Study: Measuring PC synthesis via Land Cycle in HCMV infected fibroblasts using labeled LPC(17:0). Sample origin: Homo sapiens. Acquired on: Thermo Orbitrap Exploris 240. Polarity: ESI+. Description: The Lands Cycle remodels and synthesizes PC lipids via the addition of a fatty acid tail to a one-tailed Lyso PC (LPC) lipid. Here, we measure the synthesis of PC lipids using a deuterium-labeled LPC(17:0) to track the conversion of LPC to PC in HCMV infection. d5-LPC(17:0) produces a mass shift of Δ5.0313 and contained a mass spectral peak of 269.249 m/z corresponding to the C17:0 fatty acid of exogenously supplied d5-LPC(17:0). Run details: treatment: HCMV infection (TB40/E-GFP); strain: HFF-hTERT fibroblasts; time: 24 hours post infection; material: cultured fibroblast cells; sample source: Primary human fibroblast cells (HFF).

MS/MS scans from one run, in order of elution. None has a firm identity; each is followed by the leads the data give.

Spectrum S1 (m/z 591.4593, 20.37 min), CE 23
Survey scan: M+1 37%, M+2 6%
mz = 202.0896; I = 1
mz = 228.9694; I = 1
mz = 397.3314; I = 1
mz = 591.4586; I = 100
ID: The ion is C34H64NaO6+. This ion alone may not settle the call.

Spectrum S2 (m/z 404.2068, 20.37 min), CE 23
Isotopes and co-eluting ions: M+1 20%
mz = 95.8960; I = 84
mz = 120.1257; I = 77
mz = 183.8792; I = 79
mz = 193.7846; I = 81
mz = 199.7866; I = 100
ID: Tentative composition C22H30NO6+. A better scan would help confirm this. Much of the strong signal is not assigned to this ion.

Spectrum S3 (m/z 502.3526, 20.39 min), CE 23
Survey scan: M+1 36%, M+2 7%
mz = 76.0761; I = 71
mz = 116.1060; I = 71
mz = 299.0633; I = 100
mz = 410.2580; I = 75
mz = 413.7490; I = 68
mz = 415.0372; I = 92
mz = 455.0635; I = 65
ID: Reads as siloxane background ion. A better scan would help confirm this.

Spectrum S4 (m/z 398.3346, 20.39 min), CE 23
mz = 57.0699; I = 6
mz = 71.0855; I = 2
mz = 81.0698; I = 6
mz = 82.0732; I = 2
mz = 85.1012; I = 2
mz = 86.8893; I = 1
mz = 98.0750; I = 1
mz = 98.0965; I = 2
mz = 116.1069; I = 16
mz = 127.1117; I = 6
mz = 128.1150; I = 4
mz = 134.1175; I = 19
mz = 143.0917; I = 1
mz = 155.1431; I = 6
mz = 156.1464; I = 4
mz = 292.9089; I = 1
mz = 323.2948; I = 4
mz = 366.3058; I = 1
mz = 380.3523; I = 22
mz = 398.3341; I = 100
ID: The ion is C24H45O4+. What was isolated is the M+1 isotope of that ion. The spectrum may be mixed.

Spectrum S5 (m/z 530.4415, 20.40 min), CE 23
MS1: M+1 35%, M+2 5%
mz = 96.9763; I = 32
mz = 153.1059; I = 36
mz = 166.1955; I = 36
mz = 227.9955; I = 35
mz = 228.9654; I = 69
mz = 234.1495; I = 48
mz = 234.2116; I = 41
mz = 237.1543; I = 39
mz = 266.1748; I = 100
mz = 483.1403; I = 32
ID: The ion is C30H60NO6+. A better scan would help confirm this. Much of the strong signal is not assigned to this ion.

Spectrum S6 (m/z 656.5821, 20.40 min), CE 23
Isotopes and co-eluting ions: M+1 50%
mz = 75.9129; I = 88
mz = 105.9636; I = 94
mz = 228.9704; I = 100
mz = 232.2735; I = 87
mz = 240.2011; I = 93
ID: Tentative composition C39H78NO6+. A better scan would help confirm this. Much of the strong signal is not assigned to this ion.

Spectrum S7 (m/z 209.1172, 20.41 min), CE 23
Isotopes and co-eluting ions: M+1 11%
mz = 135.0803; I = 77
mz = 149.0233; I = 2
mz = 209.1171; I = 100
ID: Ion C12H17O3+, likely [M+H]+ of C12H16O3; structure open.
Peak assignments: 135.0803: C9H11O+ (loss of C3H6O2); 209.1171: C12H17O3+ (precursor)

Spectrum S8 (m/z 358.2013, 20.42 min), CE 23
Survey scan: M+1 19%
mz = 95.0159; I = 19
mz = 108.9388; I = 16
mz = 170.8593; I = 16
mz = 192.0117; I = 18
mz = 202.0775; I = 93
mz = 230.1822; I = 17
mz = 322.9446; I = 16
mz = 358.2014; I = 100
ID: Tentative composition C21H28NO4+. A better scan would help confirm this.
